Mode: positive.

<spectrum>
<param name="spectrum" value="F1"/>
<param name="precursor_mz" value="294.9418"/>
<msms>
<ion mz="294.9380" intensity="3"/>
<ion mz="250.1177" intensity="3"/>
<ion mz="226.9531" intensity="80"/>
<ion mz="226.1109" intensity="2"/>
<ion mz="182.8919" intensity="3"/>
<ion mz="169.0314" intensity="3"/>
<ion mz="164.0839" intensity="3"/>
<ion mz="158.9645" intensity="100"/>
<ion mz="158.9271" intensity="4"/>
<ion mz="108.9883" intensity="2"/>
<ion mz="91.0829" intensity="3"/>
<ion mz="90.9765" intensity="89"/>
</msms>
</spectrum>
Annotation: Probably not a sample metabolite as such: salt cluster ion, C4O4F6Na3+. RT 596 s.

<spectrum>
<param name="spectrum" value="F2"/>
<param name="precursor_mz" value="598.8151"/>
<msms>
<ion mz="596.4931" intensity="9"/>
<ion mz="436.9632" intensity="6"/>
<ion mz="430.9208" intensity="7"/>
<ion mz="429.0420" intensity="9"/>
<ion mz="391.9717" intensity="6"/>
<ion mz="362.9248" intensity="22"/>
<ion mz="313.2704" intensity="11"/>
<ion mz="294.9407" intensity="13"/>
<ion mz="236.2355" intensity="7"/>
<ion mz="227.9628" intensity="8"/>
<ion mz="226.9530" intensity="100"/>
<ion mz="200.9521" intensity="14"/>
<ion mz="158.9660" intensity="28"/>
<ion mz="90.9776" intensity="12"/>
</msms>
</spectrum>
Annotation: Likely inorganic or metal-containing ion. RT 597 s.

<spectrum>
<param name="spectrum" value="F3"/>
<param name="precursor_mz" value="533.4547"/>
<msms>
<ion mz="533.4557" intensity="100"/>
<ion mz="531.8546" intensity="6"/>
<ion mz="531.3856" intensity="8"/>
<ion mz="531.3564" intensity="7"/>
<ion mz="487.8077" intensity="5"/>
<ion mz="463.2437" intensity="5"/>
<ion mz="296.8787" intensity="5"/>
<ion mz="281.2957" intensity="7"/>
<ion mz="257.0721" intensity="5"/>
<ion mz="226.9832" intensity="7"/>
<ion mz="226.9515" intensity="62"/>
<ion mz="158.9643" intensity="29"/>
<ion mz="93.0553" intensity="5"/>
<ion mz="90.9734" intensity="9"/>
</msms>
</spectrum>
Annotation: The ion is C32H62NaO4+. This ion alone may not settle the call. RT 600 s.

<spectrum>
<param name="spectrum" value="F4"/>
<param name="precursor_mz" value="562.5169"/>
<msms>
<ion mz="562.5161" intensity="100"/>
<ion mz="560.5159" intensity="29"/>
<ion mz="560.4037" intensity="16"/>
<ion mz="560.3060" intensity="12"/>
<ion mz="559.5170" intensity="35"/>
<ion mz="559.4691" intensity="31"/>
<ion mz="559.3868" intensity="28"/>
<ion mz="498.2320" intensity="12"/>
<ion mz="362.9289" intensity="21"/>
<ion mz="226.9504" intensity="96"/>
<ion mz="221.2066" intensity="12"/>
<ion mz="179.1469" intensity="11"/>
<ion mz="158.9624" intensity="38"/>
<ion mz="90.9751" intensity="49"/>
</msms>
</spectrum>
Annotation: Tentative composition C36H68NO3+. This scan alone may not settle the call. Much of the strong signal is not assigned to this ion. RT 602 s.

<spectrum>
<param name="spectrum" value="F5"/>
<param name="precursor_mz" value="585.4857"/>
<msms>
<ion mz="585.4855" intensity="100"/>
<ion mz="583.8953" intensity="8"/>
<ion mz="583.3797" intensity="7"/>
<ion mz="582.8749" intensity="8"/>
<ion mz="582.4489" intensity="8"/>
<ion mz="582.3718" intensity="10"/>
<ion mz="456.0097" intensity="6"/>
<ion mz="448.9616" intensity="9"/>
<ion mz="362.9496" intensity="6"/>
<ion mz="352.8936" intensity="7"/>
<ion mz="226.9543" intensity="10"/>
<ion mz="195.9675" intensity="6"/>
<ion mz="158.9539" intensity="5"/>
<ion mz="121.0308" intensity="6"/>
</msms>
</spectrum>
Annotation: The ion is C36H66NaO4+. This scan alone may not settle the call. RT 604 s.

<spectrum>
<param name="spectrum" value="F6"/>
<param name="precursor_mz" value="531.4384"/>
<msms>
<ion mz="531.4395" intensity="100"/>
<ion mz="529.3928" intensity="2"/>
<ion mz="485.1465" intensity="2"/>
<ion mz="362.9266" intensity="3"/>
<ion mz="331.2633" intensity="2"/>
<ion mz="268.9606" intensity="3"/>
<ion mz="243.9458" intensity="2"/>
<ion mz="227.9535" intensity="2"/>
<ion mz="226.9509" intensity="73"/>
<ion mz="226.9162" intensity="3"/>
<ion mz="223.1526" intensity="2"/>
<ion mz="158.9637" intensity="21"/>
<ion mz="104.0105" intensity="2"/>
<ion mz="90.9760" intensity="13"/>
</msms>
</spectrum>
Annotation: Tentative composition C32H60NaO4+. This ion alone may not settle the call. Much of the strong signal is not assigned to this ion. RT 607 s.

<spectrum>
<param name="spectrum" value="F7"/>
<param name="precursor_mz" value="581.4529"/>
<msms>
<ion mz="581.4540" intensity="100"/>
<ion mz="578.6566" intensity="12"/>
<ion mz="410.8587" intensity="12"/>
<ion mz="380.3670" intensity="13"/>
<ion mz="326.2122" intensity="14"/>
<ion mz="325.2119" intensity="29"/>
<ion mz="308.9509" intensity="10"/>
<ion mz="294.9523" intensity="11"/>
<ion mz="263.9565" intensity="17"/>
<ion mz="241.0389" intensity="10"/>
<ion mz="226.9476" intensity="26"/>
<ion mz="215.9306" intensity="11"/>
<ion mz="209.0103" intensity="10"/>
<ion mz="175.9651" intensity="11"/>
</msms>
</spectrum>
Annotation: Tentative composition C36H62NaO4+. This scan alone may not settle the call. RT 609 s.

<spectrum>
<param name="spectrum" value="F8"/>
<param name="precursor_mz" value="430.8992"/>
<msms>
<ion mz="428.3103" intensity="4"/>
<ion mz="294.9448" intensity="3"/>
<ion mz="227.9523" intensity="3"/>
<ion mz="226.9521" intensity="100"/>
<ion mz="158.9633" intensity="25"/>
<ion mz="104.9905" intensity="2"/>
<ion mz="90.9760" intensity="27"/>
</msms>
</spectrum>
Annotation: Likely inorganic or metal-containing ion. RT 610 s.

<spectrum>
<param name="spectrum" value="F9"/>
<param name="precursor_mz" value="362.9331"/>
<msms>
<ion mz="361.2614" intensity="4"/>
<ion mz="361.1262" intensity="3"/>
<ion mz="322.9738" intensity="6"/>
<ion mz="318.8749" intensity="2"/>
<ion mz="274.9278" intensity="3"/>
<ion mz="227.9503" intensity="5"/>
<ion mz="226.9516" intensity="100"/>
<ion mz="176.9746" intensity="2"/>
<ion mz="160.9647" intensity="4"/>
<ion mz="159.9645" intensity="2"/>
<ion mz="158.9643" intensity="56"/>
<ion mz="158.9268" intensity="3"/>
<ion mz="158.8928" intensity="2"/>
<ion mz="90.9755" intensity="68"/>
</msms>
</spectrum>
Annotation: Probably not a sample metabolite as such: salt cluster ion, C2H9O10SNa6+. RT 611 s.

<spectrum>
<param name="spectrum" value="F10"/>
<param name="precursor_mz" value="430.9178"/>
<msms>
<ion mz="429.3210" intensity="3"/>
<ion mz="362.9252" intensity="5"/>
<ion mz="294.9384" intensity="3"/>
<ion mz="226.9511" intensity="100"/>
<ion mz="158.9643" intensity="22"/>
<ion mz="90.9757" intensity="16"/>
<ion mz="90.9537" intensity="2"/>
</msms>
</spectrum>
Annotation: Likely inorganic or metal-containing ion. RT 611 s.

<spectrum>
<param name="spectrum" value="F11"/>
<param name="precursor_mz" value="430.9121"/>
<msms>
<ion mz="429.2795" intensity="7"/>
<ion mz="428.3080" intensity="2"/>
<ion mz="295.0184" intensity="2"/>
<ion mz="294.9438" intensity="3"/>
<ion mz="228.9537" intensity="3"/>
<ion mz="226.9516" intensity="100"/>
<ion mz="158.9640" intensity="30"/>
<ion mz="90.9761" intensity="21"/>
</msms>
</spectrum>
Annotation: Likely inorganic or metal-containing ion. RT 612 s.

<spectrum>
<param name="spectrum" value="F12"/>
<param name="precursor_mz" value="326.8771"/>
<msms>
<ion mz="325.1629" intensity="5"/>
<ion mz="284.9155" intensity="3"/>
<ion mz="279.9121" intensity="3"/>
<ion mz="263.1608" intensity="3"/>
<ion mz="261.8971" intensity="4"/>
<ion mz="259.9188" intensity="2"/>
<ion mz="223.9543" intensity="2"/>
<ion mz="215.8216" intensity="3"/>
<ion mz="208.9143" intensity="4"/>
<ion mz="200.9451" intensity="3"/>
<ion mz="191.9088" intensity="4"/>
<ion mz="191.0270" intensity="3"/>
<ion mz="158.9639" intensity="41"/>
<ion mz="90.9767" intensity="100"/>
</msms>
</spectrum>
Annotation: Probably not a sample metabolite as such: salt cluster ion, C2H6O6Cl2Na4K+. RT 613 s.

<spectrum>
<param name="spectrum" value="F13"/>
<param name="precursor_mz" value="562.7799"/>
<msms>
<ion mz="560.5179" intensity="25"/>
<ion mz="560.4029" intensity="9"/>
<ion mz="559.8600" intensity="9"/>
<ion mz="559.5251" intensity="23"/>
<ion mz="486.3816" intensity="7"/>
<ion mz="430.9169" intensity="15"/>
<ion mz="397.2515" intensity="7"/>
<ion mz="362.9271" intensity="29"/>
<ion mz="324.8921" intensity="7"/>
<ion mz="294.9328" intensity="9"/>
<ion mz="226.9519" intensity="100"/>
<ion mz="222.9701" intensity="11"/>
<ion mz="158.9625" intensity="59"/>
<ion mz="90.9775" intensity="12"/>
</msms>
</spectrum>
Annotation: Likely inorganic or metal-containing ion. RT 613 s.

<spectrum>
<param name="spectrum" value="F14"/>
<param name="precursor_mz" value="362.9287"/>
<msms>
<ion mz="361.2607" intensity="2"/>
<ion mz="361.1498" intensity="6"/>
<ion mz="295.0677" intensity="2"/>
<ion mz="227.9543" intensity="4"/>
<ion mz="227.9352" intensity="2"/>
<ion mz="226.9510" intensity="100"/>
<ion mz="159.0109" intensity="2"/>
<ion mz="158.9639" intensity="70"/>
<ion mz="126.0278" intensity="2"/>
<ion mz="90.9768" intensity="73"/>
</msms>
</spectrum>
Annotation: Likely inorganic or metal-containing ion. RT 614 s.

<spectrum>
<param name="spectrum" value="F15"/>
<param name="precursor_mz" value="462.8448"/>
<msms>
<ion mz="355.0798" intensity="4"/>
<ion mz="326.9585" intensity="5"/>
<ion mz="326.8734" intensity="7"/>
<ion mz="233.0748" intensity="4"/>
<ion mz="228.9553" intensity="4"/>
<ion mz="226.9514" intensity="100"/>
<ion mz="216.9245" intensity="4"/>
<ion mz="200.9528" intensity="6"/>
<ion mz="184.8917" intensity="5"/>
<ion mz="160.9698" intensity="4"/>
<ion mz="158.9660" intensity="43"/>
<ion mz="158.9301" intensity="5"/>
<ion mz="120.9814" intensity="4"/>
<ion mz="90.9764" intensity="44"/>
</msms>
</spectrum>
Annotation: Likely inorganic or metal-containing ion. RT 614 s.

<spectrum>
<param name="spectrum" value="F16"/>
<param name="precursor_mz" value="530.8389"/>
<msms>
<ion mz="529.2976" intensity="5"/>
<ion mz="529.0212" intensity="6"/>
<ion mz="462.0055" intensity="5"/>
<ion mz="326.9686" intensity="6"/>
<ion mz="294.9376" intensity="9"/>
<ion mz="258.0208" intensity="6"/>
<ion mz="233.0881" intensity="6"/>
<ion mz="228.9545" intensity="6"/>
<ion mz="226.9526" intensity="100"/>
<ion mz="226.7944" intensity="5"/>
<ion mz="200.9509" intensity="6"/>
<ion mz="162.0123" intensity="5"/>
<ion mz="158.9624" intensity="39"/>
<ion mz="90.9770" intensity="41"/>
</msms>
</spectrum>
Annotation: Likely inorganic or metal-containing ion. RT 614 s.

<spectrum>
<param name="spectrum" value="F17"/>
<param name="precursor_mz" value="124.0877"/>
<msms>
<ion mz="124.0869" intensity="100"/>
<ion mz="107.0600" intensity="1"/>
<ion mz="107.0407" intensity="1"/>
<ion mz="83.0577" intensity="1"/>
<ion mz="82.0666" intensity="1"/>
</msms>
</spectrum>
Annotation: Tentative composition C6H10N3+. RT 617 s.

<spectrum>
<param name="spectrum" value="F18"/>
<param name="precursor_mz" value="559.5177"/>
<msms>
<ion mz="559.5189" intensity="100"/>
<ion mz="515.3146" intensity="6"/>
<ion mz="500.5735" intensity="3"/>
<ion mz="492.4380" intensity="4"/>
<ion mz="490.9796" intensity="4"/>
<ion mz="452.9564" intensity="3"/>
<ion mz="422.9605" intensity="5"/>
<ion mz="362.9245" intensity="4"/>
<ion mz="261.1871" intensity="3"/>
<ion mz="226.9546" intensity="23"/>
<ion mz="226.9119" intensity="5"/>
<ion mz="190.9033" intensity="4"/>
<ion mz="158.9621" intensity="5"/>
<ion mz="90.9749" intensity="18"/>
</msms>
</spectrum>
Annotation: Likely inorganic or metal-containing ion. RT 618 s.

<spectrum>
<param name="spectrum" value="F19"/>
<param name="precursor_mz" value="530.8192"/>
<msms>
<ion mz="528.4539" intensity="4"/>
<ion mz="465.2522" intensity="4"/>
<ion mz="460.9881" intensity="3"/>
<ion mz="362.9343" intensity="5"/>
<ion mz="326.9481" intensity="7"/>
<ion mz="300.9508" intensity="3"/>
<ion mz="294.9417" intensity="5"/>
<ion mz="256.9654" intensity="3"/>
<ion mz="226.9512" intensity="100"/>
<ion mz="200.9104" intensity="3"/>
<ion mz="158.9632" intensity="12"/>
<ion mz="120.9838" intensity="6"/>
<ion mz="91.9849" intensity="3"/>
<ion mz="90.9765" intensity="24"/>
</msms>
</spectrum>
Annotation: Likely inorganic or metal-containing ion. RT 619 s.

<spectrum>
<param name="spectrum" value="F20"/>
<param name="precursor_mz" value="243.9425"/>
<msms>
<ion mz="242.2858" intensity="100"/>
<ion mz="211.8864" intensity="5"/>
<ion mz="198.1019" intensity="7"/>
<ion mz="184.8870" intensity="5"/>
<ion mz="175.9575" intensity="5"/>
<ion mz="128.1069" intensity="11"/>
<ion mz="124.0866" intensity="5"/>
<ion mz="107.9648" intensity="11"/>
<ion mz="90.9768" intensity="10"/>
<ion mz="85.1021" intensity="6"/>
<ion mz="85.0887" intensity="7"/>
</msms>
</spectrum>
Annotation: No annotation. RT 621 s.

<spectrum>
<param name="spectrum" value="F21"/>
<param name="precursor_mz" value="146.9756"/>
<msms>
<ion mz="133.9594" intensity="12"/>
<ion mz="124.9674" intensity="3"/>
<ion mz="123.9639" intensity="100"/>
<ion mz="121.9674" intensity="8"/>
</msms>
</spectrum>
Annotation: Likely inorganic or metal-containing ion. RT 623 s.

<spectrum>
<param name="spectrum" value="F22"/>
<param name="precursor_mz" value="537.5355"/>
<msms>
<ion mz="537.5358" intensity="63" ion="C34H69N2O2+ (precursor)"/>
<ion mz="336.9155" intensity="2"/>
<ion mz="300.3070" intensity="4"/>
<ion mz="299.3042" intensity="16" ion="C18H39N2O+"/>
<ion mz="284.3160" intensity="2"/>
<ion mz="284.2810" intensity="4"/>
<ion mz="283.2828" intensity="19"/>
<ion mz="282.2794" intensity="100" ion="C18H36NO+"/>
<ion mz="281.2969" intensity="22"/>
<ion mz="208.7560" intensity="2"/>
<ion mz="200.9537" intensity="6"/>
</msms>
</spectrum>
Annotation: Likely formula C34H68N2O2 ([M+H]+, ion C34H69N2O2+). This scan alone may not settle the call. RT 624 s.
Candidates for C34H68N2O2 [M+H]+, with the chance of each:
- N-[2-(hexadecanoylamino)ethyl]hexadecanamide, CCCCCCCCCCCCCCCC(=O)NCCNC(=O)CCCCCCCCCCCCCCC, p=0.17
- 2-hexyl-N-[2-(2-hexyldecanoylamino)ethyl]decanamide, CCCCCCCCC(CCCCCC)C(=O)NCCNC(=O)C(CCCCCC)CCCCCCCC, p=0.03
- other, p=0.80

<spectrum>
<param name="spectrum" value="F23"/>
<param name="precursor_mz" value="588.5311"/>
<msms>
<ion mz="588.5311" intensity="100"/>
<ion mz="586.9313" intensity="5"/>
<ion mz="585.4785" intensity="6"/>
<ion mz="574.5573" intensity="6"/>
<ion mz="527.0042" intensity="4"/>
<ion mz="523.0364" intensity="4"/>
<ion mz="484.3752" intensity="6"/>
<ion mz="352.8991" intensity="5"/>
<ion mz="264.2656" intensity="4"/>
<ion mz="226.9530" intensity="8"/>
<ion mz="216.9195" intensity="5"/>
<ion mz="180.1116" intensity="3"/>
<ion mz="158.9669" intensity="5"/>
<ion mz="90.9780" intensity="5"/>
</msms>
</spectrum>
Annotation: Tentative composition C36H71NNaO3+. This ion alone may not settle the call. RT 625 s.

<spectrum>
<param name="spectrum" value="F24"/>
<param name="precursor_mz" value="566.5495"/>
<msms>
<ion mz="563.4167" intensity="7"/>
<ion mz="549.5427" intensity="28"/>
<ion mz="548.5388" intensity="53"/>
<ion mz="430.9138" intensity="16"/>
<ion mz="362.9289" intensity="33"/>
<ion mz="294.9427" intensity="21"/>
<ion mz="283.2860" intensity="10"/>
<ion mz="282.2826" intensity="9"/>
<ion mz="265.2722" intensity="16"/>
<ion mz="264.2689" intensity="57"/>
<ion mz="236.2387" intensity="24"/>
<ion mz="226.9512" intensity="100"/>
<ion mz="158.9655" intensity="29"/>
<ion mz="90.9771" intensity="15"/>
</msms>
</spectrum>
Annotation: The ion is C36H72NO3+. This scan alone may not settle the call. Much of the strong signal is not assigned to this ion. RT 626 s.

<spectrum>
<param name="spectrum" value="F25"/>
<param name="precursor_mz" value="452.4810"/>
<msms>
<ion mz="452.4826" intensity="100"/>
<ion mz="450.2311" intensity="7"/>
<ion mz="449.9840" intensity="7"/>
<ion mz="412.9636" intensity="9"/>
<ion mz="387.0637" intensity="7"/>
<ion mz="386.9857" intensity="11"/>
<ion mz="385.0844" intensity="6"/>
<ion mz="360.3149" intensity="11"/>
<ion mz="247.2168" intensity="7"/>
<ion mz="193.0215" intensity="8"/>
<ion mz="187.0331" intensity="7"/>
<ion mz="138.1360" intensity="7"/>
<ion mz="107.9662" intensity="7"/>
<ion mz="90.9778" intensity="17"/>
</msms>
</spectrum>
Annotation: Tentative composition C30H62NO+. This scan alone may not settle the call. RT 627 s.

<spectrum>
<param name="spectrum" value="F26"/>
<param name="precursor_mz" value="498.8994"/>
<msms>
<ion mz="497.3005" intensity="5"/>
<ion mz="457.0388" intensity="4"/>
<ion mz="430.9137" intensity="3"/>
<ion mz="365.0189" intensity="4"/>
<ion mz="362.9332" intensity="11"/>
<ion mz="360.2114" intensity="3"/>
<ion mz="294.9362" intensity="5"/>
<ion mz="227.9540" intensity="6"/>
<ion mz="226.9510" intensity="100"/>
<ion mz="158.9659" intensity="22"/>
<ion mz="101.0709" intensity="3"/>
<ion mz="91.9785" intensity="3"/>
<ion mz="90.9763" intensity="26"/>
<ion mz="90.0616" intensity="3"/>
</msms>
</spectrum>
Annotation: Likely inorganic or metal-containing ion. RT 628 s.

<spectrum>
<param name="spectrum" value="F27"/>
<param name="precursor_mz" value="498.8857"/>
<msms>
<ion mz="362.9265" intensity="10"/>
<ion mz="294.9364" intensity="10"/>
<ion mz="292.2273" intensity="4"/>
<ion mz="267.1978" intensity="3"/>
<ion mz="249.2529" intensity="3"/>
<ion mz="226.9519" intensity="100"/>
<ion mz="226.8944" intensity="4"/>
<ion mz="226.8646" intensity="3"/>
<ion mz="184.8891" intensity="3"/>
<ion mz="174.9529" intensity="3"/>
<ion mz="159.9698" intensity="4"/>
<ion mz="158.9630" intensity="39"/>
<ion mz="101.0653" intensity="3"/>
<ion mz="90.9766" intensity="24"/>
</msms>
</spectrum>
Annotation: Likely inorganic or metal-containing ion. RT 628 s.

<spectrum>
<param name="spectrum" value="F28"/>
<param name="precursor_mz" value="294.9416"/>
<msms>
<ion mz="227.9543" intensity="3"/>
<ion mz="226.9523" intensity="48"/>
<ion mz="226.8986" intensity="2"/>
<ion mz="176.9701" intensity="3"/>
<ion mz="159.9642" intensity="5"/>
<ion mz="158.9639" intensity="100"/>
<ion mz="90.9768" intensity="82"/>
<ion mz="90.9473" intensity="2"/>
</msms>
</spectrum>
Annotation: Probably not a sample metabolite as such: salt cluster ion, C4O4F6Na3+. RT 629 s.

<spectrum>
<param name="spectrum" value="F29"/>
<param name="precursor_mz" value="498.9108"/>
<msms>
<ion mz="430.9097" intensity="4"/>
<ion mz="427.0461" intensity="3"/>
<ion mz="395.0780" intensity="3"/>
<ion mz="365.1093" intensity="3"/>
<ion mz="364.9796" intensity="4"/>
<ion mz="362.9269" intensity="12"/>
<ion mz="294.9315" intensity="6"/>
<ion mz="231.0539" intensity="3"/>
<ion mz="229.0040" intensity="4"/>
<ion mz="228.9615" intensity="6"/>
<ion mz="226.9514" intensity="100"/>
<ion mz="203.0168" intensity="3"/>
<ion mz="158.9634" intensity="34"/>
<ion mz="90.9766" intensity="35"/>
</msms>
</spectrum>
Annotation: Likely inorganic or metal-containing ion. RT 629 s.

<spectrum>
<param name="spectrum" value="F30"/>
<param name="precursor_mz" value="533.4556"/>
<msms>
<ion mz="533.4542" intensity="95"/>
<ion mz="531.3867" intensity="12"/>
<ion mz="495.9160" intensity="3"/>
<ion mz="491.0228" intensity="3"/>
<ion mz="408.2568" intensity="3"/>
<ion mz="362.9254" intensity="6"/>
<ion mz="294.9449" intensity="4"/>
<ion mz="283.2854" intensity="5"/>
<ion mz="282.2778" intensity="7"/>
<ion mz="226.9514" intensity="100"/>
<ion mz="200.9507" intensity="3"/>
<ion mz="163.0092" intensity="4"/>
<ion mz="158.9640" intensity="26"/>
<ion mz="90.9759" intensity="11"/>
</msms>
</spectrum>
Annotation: Tentative composition C29H61N2O6+. This scan alone may not settle the call. Much of the strong signal is not assigned to this ion. RT 630 s.

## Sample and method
Source: Homo sapiens
Acquired on: impact
Sample metadata: material: feces; time: day 2; clinical group: healthy; extract: ethanol-water (9:1); method: C18 reverse phase, ESI positive, Maxis Impact HD
Data set: Malawi Legume Study
Keywords: Stool, metabolomics
MassIVE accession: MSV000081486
